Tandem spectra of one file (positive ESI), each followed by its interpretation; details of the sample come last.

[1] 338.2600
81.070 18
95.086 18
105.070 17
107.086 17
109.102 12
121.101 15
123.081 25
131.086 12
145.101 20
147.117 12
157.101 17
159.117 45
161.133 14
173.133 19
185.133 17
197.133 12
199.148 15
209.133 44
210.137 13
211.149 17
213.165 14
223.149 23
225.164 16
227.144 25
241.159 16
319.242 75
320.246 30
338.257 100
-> By mass alone: 173.133 C13H17+, 161.133 C12H17+, 159.117 C12H15+, 157.101 C12H13+, 147.117 C11H15+, 145.101 C11H13+, 131.086 C10H11+, 123.081 C8H11O+, 121.101 C9H13+, 109.102 C8H13+, 107.086 C8H11+, 105.070 C8H9+, 95.086 C7H11+, 81.070 C6H9+. Formula: undetermined. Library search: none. RT 284 s.

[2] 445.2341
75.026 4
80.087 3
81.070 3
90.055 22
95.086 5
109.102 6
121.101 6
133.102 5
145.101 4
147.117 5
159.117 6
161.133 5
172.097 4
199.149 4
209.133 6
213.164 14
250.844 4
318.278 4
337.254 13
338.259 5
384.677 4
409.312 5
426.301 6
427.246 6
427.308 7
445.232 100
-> By mass alone: 172.097 C8H14NO3+, 161.133 C12H17+, 159.117 C12H15+, 147.117 C11H15+, 145.101 C11H13+, 133.102 C10H13+, 121.101 C9H13+, 109.102 C8H13+, 95.086 C7H11+, 90.055 C3H8NO2+, 81.070 C6H9+. Formula: undetermined. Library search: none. RT 284 s.

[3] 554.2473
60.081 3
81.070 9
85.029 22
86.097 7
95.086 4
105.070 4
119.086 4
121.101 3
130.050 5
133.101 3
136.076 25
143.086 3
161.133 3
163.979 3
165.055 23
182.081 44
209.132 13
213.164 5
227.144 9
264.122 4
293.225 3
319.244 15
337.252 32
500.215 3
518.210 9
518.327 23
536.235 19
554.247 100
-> By mass alone: 161.133 C12H17+, 143.086 C11H11+, 136.076 C8H10NO+, 133.101 C10H13+, 130.050 C5H8NO3+, 121.101 C9H13+, 119.086 C9H11+, 105.070 C8H9+, 95.086 C7H11+, 86.097 C5H12N+, 85.029 C4H5O2+, 81.070 C6H9+, 60.081 C3H10N+. Formula: undetermined. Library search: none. RT 285 s.

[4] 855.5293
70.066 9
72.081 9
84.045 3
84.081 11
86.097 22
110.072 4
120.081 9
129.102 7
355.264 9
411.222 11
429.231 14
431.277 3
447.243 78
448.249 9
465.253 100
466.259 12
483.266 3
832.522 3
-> By mass alone: 129.102 C6H13N2O+, 120.081 C8H10N+, 86.097 C5H12N+, 84.081 C5H10N+, 72.081 C4H10N+, 70.066 C4H8N+. Formula: undetermined. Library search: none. RT 288 s.

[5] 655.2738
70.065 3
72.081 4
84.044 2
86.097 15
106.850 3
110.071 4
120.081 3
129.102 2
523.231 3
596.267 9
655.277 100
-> Tentative composition C36H39N4O8+. This scan alone may not settle the call. Confidence 0.72. RT 289 s.
Annotated peaks: m/z 655.277 C36H39N4O8+ (precursor); m/z 523.231 C28H33N3O7+•; m/z 129.102 C6H13N2O+; m/z 120.081 C8H10N+; m/z 110.071 C5H8N3+; m/z 86.097 C5H12N+; m/z 84.044 C4H6NO+; m/z 72.081 C4H10N+; m/z 70.065 C4H8N+

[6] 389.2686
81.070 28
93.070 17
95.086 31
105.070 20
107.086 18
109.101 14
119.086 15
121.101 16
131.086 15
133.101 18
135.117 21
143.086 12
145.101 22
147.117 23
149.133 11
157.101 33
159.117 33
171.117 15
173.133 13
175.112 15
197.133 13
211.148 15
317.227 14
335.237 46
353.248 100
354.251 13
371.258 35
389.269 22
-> Likely CC(CCC(=O)O)C1CCC2C3C(O)C(O)C4CC(O)CCC4(C)C3CC(O)C12C or a close isomer (C24H40O6, [M+H-2H2O]+). Likely class: Steroids and steroid derivatives. Confidence 0.81. RT 289 s.
Annotated peaks: m/z 389.269 C24H37O4+ (precursor); m/z 371.258 C24H35O3+ loss of H2O; m/z 353.248 C24H33O2+ loss of 2 H2O; m/z 335.237 C24H31O+ loss of 3 H2O; m/z 317.227 C24H29+ loss of H8O4; m/z 211.148 C16H19+ loss of C8H18O4; m/z 197.133 C15H17+ loss of C9H20O4; m/z 175.112 C12H15O+; m/z 173.133 C13H17+; m/z 171.117 C13H15+; m/z 159.117 C12H15+; m/z 157.101 C12H13+; m/z 149.133 C11H17+; m/z 147.117 C11H15+; m/z 145.101 C11H13+; m/z 143.086 C11H11+; m/z 135.117 C10H15+; m/z 133.101 C10H13+; m/z 131.086 C10H11+; m/z 121.101 C9H13+; m/z 119.086 C9H11+; m/z 109.101 C8H13+; m/z 107.086 C8H11+; m/z 105.070 C8H9+; m/z 95.086 C7H11+; m/z 93.070 C7H9+; m/z 81.070 C6H9+
Possible structures (probability): 11% 3beta,7alpha,12alpha-Trihydroxychol-5-en-24-oic Acid, CC(CCC(=O)O)C1CCC2C3C(O)C=C4CC(O)CCC4(C)C3CC(O)C12C as [M+H-H2O]+; 5% CC(CCC(=O)O)C1CCC2C3C(O)C(O)C4CC(O)CCC4(C)C3CC(O)C12C as [M+H-2H2O]+; 4% CC(CCC(=O)O)C1CCC2C3C(=O)C(O)C4CC(O)CCC4(C)C3CCC12C as [M+H-H2O]+; 80% something else

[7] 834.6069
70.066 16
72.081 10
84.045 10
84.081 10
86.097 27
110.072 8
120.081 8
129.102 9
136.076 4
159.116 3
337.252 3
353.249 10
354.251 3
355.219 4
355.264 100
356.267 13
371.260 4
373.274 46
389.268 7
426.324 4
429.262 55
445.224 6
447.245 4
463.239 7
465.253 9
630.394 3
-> [2M+NH4]+ of C24H40O5; a weak lead is cholic acid, CC(CCC(=O)O)C1CCC2C3C(O)CC4CC(O)CCC4(C)C3CC(O)C12C or something close to it. Another ion of the same compound would help confirm this. Confidence 0.62. RT 289 s.
Annotated peaks: m/z 445.224 C25H33O7+; m/z 389.268 C24H37O4+; m/z 373.274 C24H37O3+; m/z 355.264 C24H35O2+; m/z 353.249 C24H33O2+; m/z 136.076 C8H10NO+; m/z 120.081 C8H10N+; m/z 86.097 C5H12N+; m/z 84.081 C5H10N+; m/z 84.045 C4H6NO+; m/z 72.081 C4H10N+; m/z 70.066 C4H8N+

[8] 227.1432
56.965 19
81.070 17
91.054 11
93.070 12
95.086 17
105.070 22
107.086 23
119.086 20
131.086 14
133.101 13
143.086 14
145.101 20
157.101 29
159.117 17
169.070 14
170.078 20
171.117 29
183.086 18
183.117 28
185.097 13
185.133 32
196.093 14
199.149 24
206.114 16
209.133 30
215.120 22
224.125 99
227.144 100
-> Composition C16H19O+; not identified further. Confidence 0.96. RT 290 s.
Annotated peaks: m/z 227.144 C16H19O+ (precursor); m/z 209.133 C16H17+ loss of H2O; m/z 199.149 C15H19+ loss of CO; m/z 185.133 C14H17+ loss of C2H2O; m/z 185.097 C13H13O+ loss of C3H6; m/z 183.117 C14H15+ loss of C2H4O; m/z 171.117 C13H15+ loss of C3H4O; m/z 159.117 C12H15+ loss of C4H4O; m/z 157.101 C12H13+ loss of C4H6O; m/z 145.101 C11H13+ loss of C5H6O; m/z 143.086 C11H11+ loss of C5H8O; m/z 133.101 C10H13+ loss of C6H6O; m/z 131.086 C10H11+ loss of C6H8O; m/z 119.086 C9H11+ loss of C7H8O; m/z 107.086 C8H11+ loss of C8H8O; m/z 105.070 C8H9+ loss of C8H10O; m/z 95.086 C7H11+ loss of C9H8O; m/z 93.070 C7H9+ loss of C9H10O; m/z 91.054 C7H7+ loss of C9H12O; m/z 81.070 C6H9+ loss of C10H10O

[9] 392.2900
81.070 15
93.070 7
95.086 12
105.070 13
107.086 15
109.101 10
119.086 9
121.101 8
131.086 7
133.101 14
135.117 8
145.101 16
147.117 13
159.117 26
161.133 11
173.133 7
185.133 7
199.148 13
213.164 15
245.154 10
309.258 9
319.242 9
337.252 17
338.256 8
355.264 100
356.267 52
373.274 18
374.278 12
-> By mass alone: 173.133 C13H17+, 161.133 C12H17+, 159.117 C12H15+, 147.117 C11H15+, 145.101 C11H13+, 135.117 C10H15+, 133.101 C10H13+, 131.086 C10H11+, 121.101 C9H13+, 119.086 C9H11+, 109.101 C8H13+, 107.086 C8H11+, 105.070 C8H9+, 95.086 C7H11+, 93.070 C7H9+, 81.070 C6H9+. Formula: undetermined. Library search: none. RT 291 s.

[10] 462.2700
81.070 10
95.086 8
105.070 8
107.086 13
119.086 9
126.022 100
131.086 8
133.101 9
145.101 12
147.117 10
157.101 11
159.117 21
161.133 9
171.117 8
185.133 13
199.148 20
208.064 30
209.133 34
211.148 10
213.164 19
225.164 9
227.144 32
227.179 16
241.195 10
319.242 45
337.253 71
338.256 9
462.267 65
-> Tentative composition C26H40NO4S+. Confidence 0.64. RT 294 s.
Annotated peaks: m/z 462.267 C26H40NO4S+ (precursor); m/z 337.253 C24H33O+ loss of C2H7NO3S; m/z 319.242 C24H31+ loss of C2H9NO4S; m/z 241.195 C18H25+; m/z 227.179 C17H23+; m/z 227.144 C16H19O+; m/z 225.164 C17H21+; m/z 213.164 C16H21+; m/z 211.148 C16H19+; m/z 209.133 C16H17+; m/z 208.064 C7H14NO4S+; m/z 199.148 C15H19+; m/z 185.133 C14H17+; m/z 171.117 C13H15+; m/z 161.133 C12H17+; m/z 159.117 C12H15+; m/z 157.101 C12H13+; m/z 147.117 C11H15+; m/z 145.101 C11H13+; m/z 133.101 C10H13+; m/z 131.086 C10H11+; m/z 126.022 C2H8NO3S+; m/z 119.086 C9H11+; m/z 107.086 C8H11+; m/z 105.070 C8H9+; m/z 95.086 C7H11+; m/z 81.070 C6H9+

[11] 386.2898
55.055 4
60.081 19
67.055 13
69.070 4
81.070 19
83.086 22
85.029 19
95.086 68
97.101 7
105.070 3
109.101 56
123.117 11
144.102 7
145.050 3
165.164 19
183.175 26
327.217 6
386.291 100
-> Likely formula C21H39NO5 ([M+H]+, ion C21H40NO5+). Confidence 0.84. RT 300 s.
Annotated peaks: m/z 386.291 C21H40NO5+ (precursor); m/z 327.217 C18H31O5+ loss of C3H9N; m/z 183.175 C12H23O+; m/z 165.164 C12H21+; m/z 145.050 C6H9O4+; m/z 144.102 C7H14NO2+; m/z 123.117 C9H15+; m/z 109.101 C8H13+; m/z 105.070 C8H9+; m/z 97.101 C7H13+; m/z 95.086 C7H11+; m/z 85.029 C4H5O2+; m/z 83.086 C6H11+; m/z 81.070 C6H9+; m/z 69.070 C5H9+; m/z 67.055 C5H7+; m/z 60.081 C3H10N+; m/z 55.055 C4H7+

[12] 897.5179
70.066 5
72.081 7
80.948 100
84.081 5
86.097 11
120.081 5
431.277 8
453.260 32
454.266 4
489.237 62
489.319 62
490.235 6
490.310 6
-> By mass alone: 86.097 C5H12N+, 84.081 C5H10N+, 72.081 C4H10N+. Formula: undetermined. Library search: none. RT 300 s.

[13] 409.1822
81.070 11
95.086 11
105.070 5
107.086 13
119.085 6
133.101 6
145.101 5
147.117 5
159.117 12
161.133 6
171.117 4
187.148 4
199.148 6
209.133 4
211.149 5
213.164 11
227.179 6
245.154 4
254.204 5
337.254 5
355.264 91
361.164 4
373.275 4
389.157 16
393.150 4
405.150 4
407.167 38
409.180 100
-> By mass alone: 161.133 C12H17+, 159.117 C12H15+, 147.117 C11H15+, 145.101 C11H13+, 133.101 C10H13+, 119.085 C9H11+, 107.086 C8H11+, 105.070 C8H9+, 95.086 C7H11+, 81.070 C6H9+. Formula: undetermined. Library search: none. RT 301 s.

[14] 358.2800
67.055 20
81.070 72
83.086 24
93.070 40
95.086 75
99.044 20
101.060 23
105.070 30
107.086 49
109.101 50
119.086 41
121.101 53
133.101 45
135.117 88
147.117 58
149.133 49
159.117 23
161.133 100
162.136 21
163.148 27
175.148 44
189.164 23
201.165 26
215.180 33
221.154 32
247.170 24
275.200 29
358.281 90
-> By mass alone: 149.133 C11H17+, 147.117 C11H15+, 135.117 C10H15+, 133.101 C10H13+, 121.101 C9H13+, 119.086 C9H11+, 109.101 C8H13+, 107.086 C8H11+, 105.070 C8H9+, 101.060 C5H9O2+, 99.044 C5H7O2+, 95.086 C7H11+, 93.070 C7H9+, 83.086 C6H11+, 81.070 C6H9+, 67.055 C5H7+. Formula: undetermined. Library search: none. RT 301 s.

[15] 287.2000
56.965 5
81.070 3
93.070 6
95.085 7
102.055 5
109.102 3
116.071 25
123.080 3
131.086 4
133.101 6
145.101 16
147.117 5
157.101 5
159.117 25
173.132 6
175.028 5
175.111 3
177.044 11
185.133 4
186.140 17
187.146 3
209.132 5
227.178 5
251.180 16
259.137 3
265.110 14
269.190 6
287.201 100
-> Tentative composition C19H27O2+. This scan alone may not settle the call. Confidence 0.89. RT 301 s.
Annotated peaks: m/z 287.201 C19H27O2+ (precursor); m/z 269.190 C19H25O+ loss of H2O; m/z 251.180 C19H23+ loss of 2 H2O; m/z 186.140 C14H18+•; m/z 185.133 C14H17+ loss of C5H10O2; m/z 175.111 C12H15O+ loss of C7H12O; m/z 173.132 C13H17+ loss of C6H10O2; m/z 159.117 C12H15+ loss of C7H12O2; m/z 157.101 C12H13+ loss of C7H14O2; m/z 147.117 C11H15+ loss of C8H12O2; m/z 145.101 C11H13+ loss of C8H14O2; m/z 133.101 C10H13+ loss of C9H14O2; m/z 131.086 C10H11+ loss of C9H16O2; m/z 123.080 C8H11O+ loss of C11H16O; m/z 109.102 C8H13+ loss of C11H14O2; m/z 95.085 C7H11+ loss of C12H16O2; m/z 93.070 C7H9+ loss of C12H18O2; m/z 81.070 C6H9+

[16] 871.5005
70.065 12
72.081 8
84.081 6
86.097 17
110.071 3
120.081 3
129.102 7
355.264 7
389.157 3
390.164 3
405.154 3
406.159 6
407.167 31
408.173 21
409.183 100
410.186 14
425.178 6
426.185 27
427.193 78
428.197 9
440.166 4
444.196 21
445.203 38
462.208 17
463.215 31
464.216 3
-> By mass alone: 129.102 C6H13N2O+, 86.097 C5H12N+, 84.081 C5H10N+, 72.081 C4H10N+, 70.065 C4H8N+. Formula: undetermined. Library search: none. RT 303 s.

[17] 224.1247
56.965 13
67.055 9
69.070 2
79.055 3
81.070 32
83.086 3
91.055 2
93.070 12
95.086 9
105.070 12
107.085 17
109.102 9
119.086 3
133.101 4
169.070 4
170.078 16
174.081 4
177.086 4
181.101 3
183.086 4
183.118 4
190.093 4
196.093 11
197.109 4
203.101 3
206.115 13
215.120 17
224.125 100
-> Precursor loses H2O to 206.115, C2H4 to 196.093. By mass alone: 109.102 C8H13+, 95.086 C7H11+, 83.086 C6H11+, 81.070 C6H9+, 69.070 C5H9+, 67.055 C5H7+. Formula: undetermined. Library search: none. RT 304 s.

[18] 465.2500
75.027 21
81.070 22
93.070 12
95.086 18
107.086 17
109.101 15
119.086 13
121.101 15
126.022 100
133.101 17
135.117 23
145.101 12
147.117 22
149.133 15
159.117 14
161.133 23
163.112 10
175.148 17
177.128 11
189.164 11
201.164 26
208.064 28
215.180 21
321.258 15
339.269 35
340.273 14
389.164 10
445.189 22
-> By mass alone: 163.112 C11H15O+, 161.133 C12H17+, 159.117 C12H15+, 149.133 C11H17+, 147.117 C11H15+, 145.101 C11H13+, 135.117 C10H15+, 133.101 C10H13+, 121.101 C9H13+, 119.086 C9H11+, 109.101 C8H13+, 107.086 C8H11+, 95.086 C7H11+, 93.070 C7H9+, 81.070 C6H9+. Formula: undetermined. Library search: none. RT 305 s.

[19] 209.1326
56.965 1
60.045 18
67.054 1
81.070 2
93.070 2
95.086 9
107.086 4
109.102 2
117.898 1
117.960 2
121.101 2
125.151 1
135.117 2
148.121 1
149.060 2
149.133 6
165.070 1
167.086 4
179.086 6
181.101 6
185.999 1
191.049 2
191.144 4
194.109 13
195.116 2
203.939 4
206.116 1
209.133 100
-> Tentative composition C16H17+. Confidence 0.85. RT 306 s.
Annotated peaks: m/z 209.133 C16H17+ (precursor); m/z 194.109 C15H14+•; m/z 181.101 C14H13+ loss of C2H4; m/z 179.086 C14H11+ loss of C2H6; m/z 167.086 C13H11+ loss of C3H6; m/z 165.070 C13H9+ loss of C3H8; m/z 121.101 C9H13+ loss of C7H4; m/z 109.102 C8H13+ loss of C8H4; m/z 107.086 C8H11+ loss of C8H6; m/z 95.086 C7H11+ loss of C9H6; m/z 93.070 C7H9+ loss of C9H8; m/z 81.070 C6H9+ loss of C10H8; m/z 67.054 C5H7+ loss of C11H10

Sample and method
Species: Mus musculus
Instrument: Q Exactive
Preparation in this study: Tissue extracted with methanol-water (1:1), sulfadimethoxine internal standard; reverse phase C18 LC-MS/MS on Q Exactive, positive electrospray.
Extract: methanol-water (1:1)
Method: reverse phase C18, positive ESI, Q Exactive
Dataset: ABX 3D Mouse Plates 1-16
